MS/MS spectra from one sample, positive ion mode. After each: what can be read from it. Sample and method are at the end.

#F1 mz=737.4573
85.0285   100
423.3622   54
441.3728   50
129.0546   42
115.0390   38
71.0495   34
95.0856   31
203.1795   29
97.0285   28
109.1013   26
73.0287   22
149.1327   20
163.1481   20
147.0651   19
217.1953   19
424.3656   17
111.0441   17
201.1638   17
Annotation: Fragments with one fitting formula: 163.1481 C12H19+, 149.1327 C11H17+, 115.0390 C5H7O3+, 109.1013 C8H13+, 95.0856 C7H11+, 85.0285 C4H5O2+, 73.0287 C3H5O2+, 71.0495 C4H7O+. RT = 4.4 min

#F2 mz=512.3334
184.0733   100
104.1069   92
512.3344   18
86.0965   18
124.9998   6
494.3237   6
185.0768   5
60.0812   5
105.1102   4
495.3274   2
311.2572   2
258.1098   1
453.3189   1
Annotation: Tentative composition C24H51NO8P+. This spectrum alone may not be enough to confirm it. Confidence 0.59. RT = 4.4 min.
Peak formulas, by exact mass: 60.0812: C3H10N+; 86.0965: C5H12N+; 104.1069: C5H14NO+; 124.9998: C2H6O4P+; 184.0733: C5H15NO4P+; 494.3237: C24H49NO7P+ (loss of H2O); 512.3344: C24H51NO8P+ (precursor)

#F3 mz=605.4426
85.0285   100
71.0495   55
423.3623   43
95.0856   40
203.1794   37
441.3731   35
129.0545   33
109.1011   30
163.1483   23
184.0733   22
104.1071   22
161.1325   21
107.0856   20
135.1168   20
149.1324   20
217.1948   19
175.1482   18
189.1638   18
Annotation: Likely formula C36H60O7 ([M+H]+, ion C36H61O7+). Confidence 0.71. RT = 4.4 min.
Peak formulas, by exact mass: 71.0495: C4H7O+; 85.0285: C4H5O2+; 95.0856: C7H11+; 107.0856: C8H11+; 109.1011: C8H13+; 129.0545: C6H9O3+; 135.1168: C10H15+; 149.1324: C11H17+; 161.1325: C12H17+; 163.1483: C12H19+; 175.1482: C13H19+; 184.0733: C9H12O4+•; 189.1638: C14H21+; 203.1794: C15H23+; 217.1948: C16H25+; 423.3623: C30H47O+; 441.3731: C30H49O2+

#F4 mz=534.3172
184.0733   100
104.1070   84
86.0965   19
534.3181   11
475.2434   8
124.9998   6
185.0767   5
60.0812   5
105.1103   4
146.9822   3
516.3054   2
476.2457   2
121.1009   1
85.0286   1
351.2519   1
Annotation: Likely the lipid PC 18:2 (C26H48NO8P, [M+H]+). Confidence 0.88. RT = 4.4 min.
Peak formulas, by exact mass: 60.0812: C3H10N+; 86.0965: C5H12N+; 104.1070: C5H14NO+; 124.9998: C2H6O4P+; 184.0733: C5H15NO4P+; 475.2434: C23H40O8P+ (loss of C3H9N); 534.3181: C26H49NO8P+ (precursor)

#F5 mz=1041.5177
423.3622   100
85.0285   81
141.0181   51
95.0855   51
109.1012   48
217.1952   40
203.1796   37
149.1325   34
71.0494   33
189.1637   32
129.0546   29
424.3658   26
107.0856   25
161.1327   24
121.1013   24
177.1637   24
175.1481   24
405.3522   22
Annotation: Fragments with one fitting formula: 161.1327 C12H17+, 149.1325 C11H17+, 121.1013 C9H13+, 109.1012 C8H13+, 107.0856 C8H11+, 95.0855 C7H11+, 85.0285 C4H5O2+, 71.0494 C4H7O+. RT = 4.5 min

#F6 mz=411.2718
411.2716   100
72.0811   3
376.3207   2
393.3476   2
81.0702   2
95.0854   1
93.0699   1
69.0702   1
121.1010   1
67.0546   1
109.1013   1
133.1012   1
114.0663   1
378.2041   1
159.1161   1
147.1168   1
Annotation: Likely formula C21H40O6 ([M+Na]+, ion C21H40NaO6+). Another ion of the same compound would help confirm this. Confidence 0.79. RT = 4.5 min.
Peak formulas, by exact mass: 67.0546: C5H7+; 69.0702: C5H9+; 81.0702: C6H9+; 93.0699: C7H9+; 95.0854: C7H11+; 109.1013: C8H13+; 121.1010: C9H13+; 133.1012: C10H13+; 147.1168: C11H15+; 159.1161: C12H15+; 411.2716: C21H40NaO6+ (precursor)

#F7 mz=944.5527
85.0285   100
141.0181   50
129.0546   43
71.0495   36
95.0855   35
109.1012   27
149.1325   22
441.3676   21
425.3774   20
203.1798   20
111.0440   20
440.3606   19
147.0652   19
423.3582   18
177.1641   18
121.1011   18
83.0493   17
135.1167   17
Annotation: Tentatively CC1OC(OC2C(OC3C(OC4CCC5(C)C(CCC6(C)C5CC=C5C7CC(C)(C)CC(O)C7(C)CCC56C)C4(C)C)OC(C(=O)O)C(O)C3O)OC(CO)C(O)C2O)C(O)C(O)C1O or a related isomer (C48H78O17, [M+NH4]+). Likely class: Organooxygen compounds. Confidence 0.65. RT = 4.5 min.
Candidates for C48H78O17 [M+NH4]+, with the chance of each: CC1OC(OC2C(OC3C(OC4CCC5(C)C(CCC6(C)C5CC=C5C7CC(C)(C)CC(O)C7(C)CCC56C)C4(C)C)OC(C(=O)O)C(O)C3O)OC(CO)C(O)C2O)C(O)C(O)C1O, p=65%; CC1OC(OC2C(OC3C(OC4CCC5(C)C6CC=C7C8CC(C)(C)CC(O)C8(C)CCC7(C)C6(C)CCC5(C)C4(C)CO)OC(C(=O)O)C(O)C3O)OCC(O)C2O)C(O)C(O)C1O, p=3%; something else, p=32%
Peak formulas, by exact mass: 71.0495: C4H7O+; 83.0493: C5H7O+; 85.0285: C4H5O2+; 95.0855: C7H11+; 109.1012: C8H13+; 111.0440: C6H7O2+; 121.1011: C9H13+; 129.0546: C6H9O3+; 135.1167: C10H15+; 141.0181: C6H5O4+; 147.0652: C6H11O4+; 149.1325: C11H17+; 177.1641: C13H21+; 203.1798: C15H23+; 425.3774: C30H49O+

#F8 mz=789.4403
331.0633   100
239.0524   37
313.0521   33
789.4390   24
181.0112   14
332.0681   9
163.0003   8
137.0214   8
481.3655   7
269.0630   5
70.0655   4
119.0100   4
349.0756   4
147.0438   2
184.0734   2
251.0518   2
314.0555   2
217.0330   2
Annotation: Likely formula C41H66O13 ([M+Na]+, ion C41H66NaO13+). Confidence 0.79. RT = 4.5 min.
Peak formulas, by exact mass: 119.0100: C5H4NaO2+; 137.0214: C5H6NaO3+; 163.0003: C6H4NaO4+; 181.0112: C6H6NaO5+; 239.0524: C9H12NaO6+; 269.0630: C10H14NaO7+; 313.0521: C11H14NaO9+; 331.0633: C11H16NaO10+; 789.4390: C41H66NaO13+ (precursor)

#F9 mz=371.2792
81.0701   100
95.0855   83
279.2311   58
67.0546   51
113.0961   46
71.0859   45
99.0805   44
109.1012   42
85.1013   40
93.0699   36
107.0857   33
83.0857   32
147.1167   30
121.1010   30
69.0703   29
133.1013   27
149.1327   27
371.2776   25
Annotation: Likely formula C21H38O5 ([M+H]+, ion C21H39O5+). Confidence 0.72. RT = 4.5 min.
Peak formulas, by exact mass: 67.0546: C5H7+; 69.0703: C5H9+; 71.0859: C5H11+; 81.0701: C6H9+; 83.0857: C6H11+; 85.1013: C6H13+; 93.0699: C7H9+; 95.0855: C7H11+; 99.0805: C6H11O+; 107.0857: C8H11+; 109.1012: C8H13+; 113.0961: C7H13O+; 121.1010: C9H13+; 133.1013: C10H13+; 147.1167: C11H15+; 149.1327: C11H17+; 279.2311: C18H31O2+ (loss of C3H8O3); 371.2776: C21H39O5+ (precursor)

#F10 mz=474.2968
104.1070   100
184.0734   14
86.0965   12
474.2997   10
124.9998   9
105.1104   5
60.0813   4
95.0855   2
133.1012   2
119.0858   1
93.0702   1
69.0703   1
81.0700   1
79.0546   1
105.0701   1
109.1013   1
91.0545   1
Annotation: Tentative composition C24H45NO6P+. Confidence 0.74. RT = 4.6 min.
Peak formulas, by exact mass: 86.0965: C5H12N+; 104.1070: C5H14NO+; 124.9998: C2H6O4P+; 184.0734: C5H15NO4P+; 474.2997: C24H45NO6P+ (precursor)

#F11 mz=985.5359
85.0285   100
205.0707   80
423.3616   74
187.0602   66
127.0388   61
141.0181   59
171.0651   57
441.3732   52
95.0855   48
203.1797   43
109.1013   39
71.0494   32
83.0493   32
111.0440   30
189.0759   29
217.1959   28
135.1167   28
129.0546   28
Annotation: Tentatively CC(=O)OC1CC(C)(C)CC2C3=CCC4C5(C)CCC(OC6OC(C(=O)O)C(O)C(O)C6OC6OC(CO)C(O)C(O)C6OC6OC(C)C(O)C(O)C6O)C(C)(CO)C5CCC4(C)C3(C)CCC12C or a related isomer (C50H80O19, [M+H]+). Confidence 0.52. RT = 4.6 min.
Peak formulas, by exact mass: 71.0494: C4H7O+; 83.0493: C5H7O+; 85.0285: C4H5O2+; 95.0855: C7H11+; 109.1013: C8H13+; 111.0440: C6H7O2+; 127.0388: C6H7O3+; 129.0546: C6H9O3+; 135.1167: C10H15+; 141.0181: C6H5O4+; 171.0651: C8H11O4+; 187.0602: C8H11O5+; 189.0759: C8H13O5+; 203.1797: C15H23+; 205.0707: C8H13O6+; 217.1959: C16H25+; 423.3616: C30H47O+; 441.3732: C30H49O2+

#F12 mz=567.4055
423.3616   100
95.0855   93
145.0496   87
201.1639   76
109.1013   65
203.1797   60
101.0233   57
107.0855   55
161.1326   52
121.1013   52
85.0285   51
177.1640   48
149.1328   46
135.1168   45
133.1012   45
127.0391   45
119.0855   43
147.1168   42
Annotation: Fragments with one fitting formula: 161.1326 C12H17+, 149.1328 C11H17+, 147.1168 C11H15+, 135.1168 C10H15+, 133.1012 C10H13+, 121.1013 C9H13+, 119.0855 C9H11+, 109.1013 C8H13+, 107.0855 C8H11+, 101.0233 C4H5O3+, 95.0855 C7H11+, 85.0285 C4H5O2+. RT = 4.6 min

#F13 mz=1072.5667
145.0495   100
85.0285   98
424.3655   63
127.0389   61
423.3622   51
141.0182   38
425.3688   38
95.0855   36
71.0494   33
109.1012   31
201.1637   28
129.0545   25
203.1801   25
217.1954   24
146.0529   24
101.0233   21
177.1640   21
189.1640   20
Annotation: Tentative composition C53H86NO21+. Confidence 0.80. RT = 4.6 min.
Candidates for C53H82O21 [M+NH4]+, with the chance of each: CC1=C(O)C(=O)CC(OC2CC(C)(C)CC3C4=CCC5C6(C)CCC(OC7OC(C(=O)O)C(O)C(O)C7OC7OCC(O)C(O)C7OC7OC(CO)C(O)C(O)C7O)C(C)(CO)C6CCC5(C)C4(C)CCC23C)O1, p=15%; CC=C(C)C(=O)OC1C(OC(C)=O)C2(CO)C(O)CC3(C)C(=CCC4C5(C)CCC(OC6OC(C(=O)O)C(OC7OCC(O)C(O)C7O)C(O)C6OC6OCC(O)C(O)C6O)C(C)(C)C5CCC43C)C2CC1(C)C, p=5%; something else, p=80%
Peak formulas, by exact mass: 71.0494: C4H7O+; 85.0285: C4H5O2+; 95.0855: C7H11+; 101.0233: C4H5O3+; 109.1012: C8H13+; 127.0389: C6H7O3+; 129.0545: C6H9O3+; 141.0182: C6H5O4+; 145.0495: C6H9O4+; 177.1640: C13H21+; 189.1640: C14H21+; 201.1637: C15H21+; 203.1801: C15H23+; 217.1954: C16H25+; 423.3622: C30H47O+

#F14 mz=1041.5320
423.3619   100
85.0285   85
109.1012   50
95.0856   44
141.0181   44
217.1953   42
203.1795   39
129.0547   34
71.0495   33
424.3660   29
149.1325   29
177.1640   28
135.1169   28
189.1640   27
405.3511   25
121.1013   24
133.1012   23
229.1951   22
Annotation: Tentative composition C52H81O21+. Confidence 0.69. RT = 4.6 min.
Peak formulas, by exact mass: 71.0495: C4H7O+; 85.0285: C4H5O2+; 95.0856: C7H11+; 109.1012: C8H13+; 121.1013: C9H13+; 129.0547: C6H9O3+; 133.1012: C10H13+; 135.1169: C10H15+; 141.0181: C6H5O4+; 149.1325: C11H17+; 177.1640: C13H21+; 189.1640: C14H21+; 203.1795: C15H23+; 217.1953: C16H25+; 229.1951: C17H25+; 405.3511: C30H45+; 423.3619: C30H47O+

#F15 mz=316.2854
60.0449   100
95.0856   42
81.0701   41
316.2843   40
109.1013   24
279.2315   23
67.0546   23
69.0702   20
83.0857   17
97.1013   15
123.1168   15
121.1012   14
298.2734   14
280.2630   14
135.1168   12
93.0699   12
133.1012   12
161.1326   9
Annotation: Likely formula C18H37NO3 ([M+H]+, ion C18H38NO3+). Confidence 0.78. RT = 4.7 min.
Peak formulas, by exact mass: 60.0449: C2H6NO+; 67.0546: C5H7+; 69.0702: C5H9+; 81.0701: C6H9+; 83.0857: C6H11+; 93.0699: C7H9+; 95.0856: C7H11+; 97.1013: C7H13+; 109.1013: C8H13+; 121.1012: C9H13+; 123.1168: C9H15+; 133.1012: C10H13+; 135.1168: C10H15+; 161.1326: C12H17+; 280.2630: C18H34NO+ (loss of 2 H2O); 298.2734: C18H36NO2+ (loss of H2O); 316.2843: C18H38NO3+ (precursor)

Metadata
Source: Mus musculus
Mass spectrometer: Q Exactive
Study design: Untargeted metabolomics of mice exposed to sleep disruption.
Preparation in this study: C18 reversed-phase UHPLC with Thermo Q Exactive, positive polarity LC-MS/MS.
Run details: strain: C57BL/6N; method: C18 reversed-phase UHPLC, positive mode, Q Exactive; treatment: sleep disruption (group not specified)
Project: ONR MouseStudy
